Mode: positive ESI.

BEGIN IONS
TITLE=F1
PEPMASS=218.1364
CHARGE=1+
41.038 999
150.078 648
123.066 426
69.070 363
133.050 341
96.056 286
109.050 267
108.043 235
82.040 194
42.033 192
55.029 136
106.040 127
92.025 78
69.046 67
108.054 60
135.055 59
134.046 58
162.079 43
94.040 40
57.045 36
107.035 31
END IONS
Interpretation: By mass alone: 69.070 C5H9+, 55.029 C2H3N2+, 42.033 C2H4N+, 41.038 C3H5+. Formula: undetermined. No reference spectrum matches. Observed at 3.0 min.

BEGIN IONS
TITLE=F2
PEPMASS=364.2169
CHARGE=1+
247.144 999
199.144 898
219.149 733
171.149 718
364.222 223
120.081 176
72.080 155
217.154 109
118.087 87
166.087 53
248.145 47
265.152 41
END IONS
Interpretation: By mass alone: 120.081 C8H10N+, 118.087 C5H12NO2+, 72.080 C4H10N+. Commonly read as 120.081 (phenylalanine immonium), though other structures fit. Formula: undetermined. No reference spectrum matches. Observed at 3.0 min.

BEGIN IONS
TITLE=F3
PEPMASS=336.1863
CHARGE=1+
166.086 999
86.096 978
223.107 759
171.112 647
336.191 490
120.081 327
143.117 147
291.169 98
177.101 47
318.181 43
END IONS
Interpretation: By mass alone: 120.081 C8H10N+, 86.096 C5H12N+. Commonly read as 120.081 (phenylalanine immonium), 86.096 (leucine or isoleucine immonium), though other structures fit. Formula: undetermined. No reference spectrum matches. Observed at 3.0 min.

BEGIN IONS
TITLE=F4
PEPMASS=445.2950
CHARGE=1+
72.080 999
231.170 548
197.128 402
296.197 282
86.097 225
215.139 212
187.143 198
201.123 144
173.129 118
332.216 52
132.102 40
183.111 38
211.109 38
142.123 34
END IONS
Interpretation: By mass alone: 86.097 C5H12N+, 72.080 C4H10N+. Commonly read as 86.097 (leucine or isoleucine immonium), though other structures fit. Formula: undetermined. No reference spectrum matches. Observed at 3.2 min.

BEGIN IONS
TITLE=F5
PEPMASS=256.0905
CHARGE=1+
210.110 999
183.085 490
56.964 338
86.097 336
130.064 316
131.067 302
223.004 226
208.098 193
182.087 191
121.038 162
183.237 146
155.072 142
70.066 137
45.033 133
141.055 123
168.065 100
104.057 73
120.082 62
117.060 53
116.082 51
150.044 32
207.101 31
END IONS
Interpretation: By mass alone: 70.066 C4H8N+, 45.033 C2H5O+. Formula: undetermined. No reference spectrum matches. Observed at 3.2 min.

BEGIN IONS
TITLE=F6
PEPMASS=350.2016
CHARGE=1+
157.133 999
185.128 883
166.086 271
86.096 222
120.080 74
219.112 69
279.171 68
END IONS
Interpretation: By mass alone: 120.080 C8H10N+, 86.096 C5H12N+. Commonly read as 86.096 (leucine or isoleucine immonium), though other structures fit. Formula: undetermined. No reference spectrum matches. Observed at 3.2 min.

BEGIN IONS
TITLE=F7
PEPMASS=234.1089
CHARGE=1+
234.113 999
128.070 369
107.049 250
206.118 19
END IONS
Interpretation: Likely formula C13H15NO3 ([M+H]+, ion C13H16NO3+). Observed at 3.2 min.
Fragment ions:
  107.049 C7H7O+ (loss of C6H9NO2)
  128.070 C6H10NO2+ (loss of C7H6O)
  206.118 C12H16NO2+ (loss of CO)
  234.113 C13H16NO3+ (precursor)

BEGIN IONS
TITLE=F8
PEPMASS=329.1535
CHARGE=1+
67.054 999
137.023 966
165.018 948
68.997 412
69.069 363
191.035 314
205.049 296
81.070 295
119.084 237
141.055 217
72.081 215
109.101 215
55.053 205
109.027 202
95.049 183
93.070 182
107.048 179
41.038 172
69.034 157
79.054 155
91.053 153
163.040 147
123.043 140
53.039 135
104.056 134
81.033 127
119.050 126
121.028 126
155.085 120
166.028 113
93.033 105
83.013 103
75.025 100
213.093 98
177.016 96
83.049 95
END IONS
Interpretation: Likely metal adduct ion. Observed at 3.3 min.

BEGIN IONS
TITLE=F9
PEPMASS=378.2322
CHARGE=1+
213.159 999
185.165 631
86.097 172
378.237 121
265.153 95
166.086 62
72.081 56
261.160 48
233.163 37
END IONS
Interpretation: By mass alone: 86.097 C5H12N+, 72.081 C4H10N+. Commonly read as 86.097 (leucine or isoleucine immonium), though other structures fit. Formula: undetermined. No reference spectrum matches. Observed at 3.3 min.

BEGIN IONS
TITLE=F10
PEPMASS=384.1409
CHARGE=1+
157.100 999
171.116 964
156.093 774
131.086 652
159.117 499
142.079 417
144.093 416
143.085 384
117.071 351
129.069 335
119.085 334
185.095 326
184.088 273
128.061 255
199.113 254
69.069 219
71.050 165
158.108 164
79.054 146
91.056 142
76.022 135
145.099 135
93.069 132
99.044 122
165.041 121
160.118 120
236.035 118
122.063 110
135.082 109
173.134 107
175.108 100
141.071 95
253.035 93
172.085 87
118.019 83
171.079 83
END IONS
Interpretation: Tentative formulas, best first: C14H27NO9P+ 0.54. Under C14H27NO9P+: main product ions: 185.095 C13H13O+, 171.116 C13H15+, 171.079 C5H16O4P+, 159.117 C12H15+, 157.100 C12H13+, 143.085 C11H11+, 131.086 C10H11+, 129.069 C10H9+, 119.085 C9H11+, 99.044 C5H7O2+, 93.069 C7H9+, 79.054 C6H7+, 71.050 C4H7O+. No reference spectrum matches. Observed at 3.3 min.

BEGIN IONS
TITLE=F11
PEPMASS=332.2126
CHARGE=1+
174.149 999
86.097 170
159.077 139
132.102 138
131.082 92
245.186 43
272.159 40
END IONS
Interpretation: By mass alone: 174.149 C9H20NO2+, 86.097 C5H12N+. Commonly read as 86.097 (leucine or isoleucine immonium), though other structures fit. Formula: undetermined. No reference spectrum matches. Observed at 3.4 min.

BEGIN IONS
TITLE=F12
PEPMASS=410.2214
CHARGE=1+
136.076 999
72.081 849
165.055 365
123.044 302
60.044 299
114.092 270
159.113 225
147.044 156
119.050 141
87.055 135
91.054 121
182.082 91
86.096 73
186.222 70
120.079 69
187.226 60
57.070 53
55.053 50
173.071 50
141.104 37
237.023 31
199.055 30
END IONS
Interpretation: By mass alone: 114.092 C6H12NO+, 91.054 C7H7+, 87.055 C3H7N2O+, 86.096 C5H12N+, 72.081 C4H10N+, 60.044 C2H6NO+, 57.070 C4H9+, 55.053 C4H7+. Formula: undetermined. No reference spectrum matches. Observed at 3.4 min.

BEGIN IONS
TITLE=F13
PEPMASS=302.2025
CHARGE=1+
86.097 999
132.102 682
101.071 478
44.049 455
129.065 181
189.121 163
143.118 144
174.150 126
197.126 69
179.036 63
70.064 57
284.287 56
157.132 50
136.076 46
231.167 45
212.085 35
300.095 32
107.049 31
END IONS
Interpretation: By mass alone: 101.071 C4H9N2O+, 86.097 C5H12N+, 44.049 C2H6N+. Commonly read as 86.097 (leucine or isoleucine immonium), though other structures fit. Formula: undetermined. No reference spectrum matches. Observed at 3.4 min.

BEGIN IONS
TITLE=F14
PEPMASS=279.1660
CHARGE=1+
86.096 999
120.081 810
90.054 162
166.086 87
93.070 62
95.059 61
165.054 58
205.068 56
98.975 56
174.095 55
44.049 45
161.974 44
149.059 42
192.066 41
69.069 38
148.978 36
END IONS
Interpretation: By mass alone: 93.070 C7H9+, 86.096 C5H12N+. Commonly read as 86.096 (leucine or isoleucine immonium), though other structures fit. Tentative formulas, best first: C10H23N4O5+ 0.09. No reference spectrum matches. Observed at 3.5 min.

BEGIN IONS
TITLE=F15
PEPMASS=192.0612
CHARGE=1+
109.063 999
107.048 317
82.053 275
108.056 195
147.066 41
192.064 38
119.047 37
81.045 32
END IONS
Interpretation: Tentative formulas, best first: C5H10N3O5+ 0.26. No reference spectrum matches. Observed at 3.5 min.

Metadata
Species: Penicillium atrosanguineum
Instrument: 6545 Q-TOF LC/MS
Preparation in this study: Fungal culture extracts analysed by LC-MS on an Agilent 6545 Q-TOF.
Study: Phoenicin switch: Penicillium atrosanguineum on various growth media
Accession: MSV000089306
